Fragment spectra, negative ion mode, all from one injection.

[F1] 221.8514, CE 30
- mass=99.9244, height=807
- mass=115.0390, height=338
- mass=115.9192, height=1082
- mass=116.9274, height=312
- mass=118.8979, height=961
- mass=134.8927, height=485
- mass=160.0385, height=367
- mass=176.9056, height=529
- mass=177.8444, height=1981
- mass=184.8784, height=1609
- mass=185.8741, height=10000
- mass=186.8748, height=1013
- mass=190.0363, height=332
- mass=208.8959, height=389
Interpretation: Likely inorganic or metal-containing ion. It comes off at 3.5 min.

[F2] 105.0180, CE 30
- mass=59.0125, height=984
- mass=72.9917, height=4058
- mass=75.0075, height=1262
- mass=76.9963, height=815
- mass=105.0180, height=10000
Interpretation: Ion formula probably C3H5O4-. It comes off at 3.5 min.
Peak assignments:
  59.0125 = C2H3O2- loss of CH2O2
  72.9917 = C2HO3- loss of CH4O
  75.0075 = C2H3O3- loss of CH2O
  105.0180 = C3H5O4- precursor

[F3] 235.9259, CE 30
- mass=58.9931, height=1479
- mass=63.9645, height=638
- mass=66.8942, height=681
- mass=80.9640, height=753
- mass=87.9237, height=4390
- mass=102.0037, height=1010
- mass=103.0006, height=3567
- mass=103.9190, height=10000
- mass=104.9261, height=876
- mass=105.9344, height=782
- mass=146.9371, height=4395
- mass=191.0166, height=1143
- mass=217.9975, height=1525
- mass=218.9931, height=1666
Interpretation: Reads as iron adduct ion (FeC4H4O8-). It comes off at 3.5 min.

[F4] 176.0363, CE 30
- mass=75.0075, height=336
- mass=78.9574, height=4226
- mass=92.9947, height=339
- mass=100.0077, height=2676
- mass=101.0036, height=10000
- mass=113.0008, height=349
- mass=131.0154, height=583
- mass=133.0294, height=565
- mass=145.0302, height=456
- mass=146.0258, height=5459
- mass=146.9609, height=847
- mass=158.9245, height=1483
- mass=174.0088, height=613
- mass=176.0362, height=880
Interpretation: Ion formula probably C9H6NO3-. Another ion of the same compound would help confirm this. It comes off at 3.5 min.

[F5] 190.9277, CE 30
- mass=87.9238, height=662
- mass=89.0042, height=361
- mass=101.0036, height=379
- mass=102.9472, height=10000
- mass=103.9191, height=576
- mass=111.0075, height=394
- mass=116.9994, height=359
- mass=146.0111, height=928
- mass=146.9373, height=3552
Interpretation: Likely inorganic or metal-containing ion. It comes off at 3.6 min.

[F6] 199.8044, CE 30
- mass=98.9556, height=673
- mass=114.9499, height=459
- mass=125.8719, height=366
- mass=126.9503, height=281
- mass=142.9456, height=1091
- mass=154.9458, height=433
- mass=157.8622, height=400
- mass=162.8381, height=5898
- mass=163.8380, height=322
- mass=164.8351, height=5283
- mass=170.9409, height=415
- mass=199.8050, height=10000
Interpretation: Likely inorganic or metal-containing ion. It comes off at 3.6 min.

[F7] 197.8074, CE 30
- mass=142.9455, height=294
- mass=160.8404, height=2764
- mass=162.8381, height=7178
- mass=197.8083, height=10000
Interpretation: Likely inorganic or metal-containing ion. It comes off at 3.6 min.

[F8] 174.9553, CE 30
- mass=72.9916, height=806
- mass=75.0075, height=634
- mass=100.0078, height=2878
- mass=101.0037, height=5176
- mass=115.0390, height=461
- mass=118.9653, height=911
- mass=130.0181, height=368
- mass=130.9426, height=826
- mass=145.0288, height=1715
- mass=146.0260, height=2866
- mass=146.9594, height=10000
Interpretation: Mass differences fit CO to 146.9594. No formula scored well. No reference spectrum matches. It comes off at 3.7 min.

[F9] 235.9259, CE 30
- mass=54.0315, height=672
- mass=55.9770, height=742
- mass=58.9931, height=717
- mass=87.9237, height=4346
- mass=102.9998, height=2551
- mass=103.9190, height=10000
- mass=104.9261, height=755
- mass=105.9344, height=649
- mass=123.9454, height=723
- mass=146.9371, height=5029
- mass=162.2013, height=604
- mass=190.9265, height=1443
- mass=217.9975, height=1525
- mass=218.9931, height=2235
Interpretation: Likely inorganic or metal-containing ion. It comes off at 3.7 min.

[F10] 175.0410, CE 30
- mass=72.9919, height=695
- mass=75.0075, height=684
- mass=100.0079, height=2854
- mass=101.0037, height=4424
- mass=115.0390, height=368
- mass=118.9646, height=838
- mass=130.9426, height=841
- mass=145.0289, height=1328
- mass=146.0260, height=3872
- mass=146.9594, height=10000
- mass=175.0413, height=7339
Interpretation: Mass differences fit CH2O to 145.0289, C2H5NO2 to 100.0079. No formula scored well. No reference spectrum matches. It comes off at 3.7 min.

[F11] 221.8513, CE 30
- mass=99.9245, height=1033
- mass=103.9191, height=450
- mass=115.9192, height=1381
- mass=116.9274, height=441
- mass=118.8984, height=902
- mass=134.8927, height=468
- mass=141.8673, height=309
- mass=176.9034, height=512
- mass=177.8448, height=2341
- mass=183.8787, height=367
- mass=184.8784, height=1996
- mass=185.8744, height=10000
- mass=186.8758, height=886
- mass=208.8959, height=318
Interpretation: Likely inorganic or metal-containing ion. It comes off at 3.7 min.

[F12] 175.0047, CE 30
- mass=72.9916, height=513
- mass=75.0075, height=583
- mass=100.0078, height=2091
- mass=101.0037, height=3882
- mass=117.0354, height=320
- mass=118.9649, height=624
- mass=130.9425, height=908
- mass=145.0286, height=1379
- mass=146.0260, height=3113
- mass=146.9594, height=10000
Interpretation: Mass differences fit C2H2O3 to 101.0037. No formula scored well. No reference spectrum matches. It comes off at 3.7 min.

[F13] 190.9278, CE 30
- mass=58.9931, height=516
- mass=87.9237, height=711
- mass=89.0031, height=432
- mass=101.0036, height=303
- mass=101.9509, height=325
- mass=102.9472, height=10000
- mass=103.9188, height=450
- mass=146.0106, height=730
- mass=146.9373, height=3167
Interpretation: Likely inorganic or metal-containing ion. It comes off at 3.8 min.

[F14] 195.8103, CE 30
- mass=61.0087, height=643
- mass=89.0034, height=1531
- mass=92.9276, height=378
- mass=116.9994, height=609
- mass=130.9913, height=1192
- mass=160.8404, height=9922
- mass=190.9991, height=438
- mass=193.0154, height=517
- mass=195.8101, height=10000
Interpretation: Likely inorganic or metal-containing ion. The spectrum may be mixed. It comes off at 3.8 min.

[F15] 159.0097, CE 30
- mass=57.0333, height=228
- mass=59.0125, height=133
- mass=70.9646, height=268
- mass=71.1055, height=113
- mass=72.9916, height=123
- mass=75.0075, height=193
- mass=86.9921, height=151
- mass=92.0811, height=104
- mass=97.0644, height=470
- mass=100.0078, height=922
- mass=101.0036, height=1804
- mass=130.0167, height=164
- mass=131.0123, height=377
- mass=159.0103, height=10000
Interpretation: No formula scored well. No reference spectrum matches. It comes off at 3.8 min.

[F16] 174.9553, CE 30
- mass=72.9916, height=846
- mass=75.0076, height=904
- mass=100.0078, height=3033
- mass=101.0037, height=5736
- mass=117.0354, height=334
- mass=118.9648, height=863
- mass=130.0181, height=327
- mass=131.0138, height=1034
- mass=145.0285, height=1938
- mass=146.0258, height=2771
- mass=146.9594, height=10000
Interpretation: Mass differences fit CO to 146.9594. No formula scored well. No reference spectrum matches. It comes off at 3.9 min.

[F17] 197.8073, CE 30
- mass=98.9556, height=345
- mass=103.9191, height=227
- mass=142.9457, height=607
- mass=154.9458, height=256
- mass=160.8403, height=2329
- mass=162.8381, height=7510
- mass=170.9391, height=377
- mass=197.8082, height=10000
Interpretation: Likely inorganic or metal-containing ion. It comes off at 3.9 min.

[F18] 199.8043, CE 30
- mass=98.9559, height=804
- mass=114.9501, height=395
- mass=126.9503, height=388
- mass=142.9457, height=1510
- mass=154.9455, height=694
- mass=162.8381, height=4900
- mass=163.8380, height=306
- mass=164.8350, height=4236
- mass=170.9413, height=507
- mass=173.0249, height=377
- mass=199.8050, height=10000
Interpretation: Likely inorganic or metal-containing ion. It comes off at 3.9 min.

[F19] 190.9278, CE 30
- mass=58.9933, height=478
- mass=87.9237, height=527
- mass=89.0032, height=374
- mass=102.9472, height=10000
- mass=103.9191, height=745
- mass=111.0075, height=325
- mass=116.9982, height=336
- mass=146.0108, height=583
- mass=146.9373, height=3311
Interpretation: Likely inorganic or metal-containing ion. It comes off at 3.9 min.

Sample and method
Species: Homo sapiens
Instrument: Agilent 6545 QTOF
Study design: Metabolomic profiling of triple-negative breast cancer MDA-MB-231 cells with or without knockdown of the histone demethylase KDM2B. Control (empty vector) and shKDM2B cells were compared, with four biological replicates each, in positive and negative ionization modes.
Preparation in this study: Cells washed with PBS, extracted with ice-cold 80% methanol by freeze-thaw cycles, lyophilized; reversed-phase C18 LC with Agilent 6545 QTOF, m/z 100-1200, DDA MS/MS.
Run details: material: breast cancer cells; strain: MDA-MB-231; genotype: KDM2B knockdown (shKDM2B); extract: 80% methanol
Study: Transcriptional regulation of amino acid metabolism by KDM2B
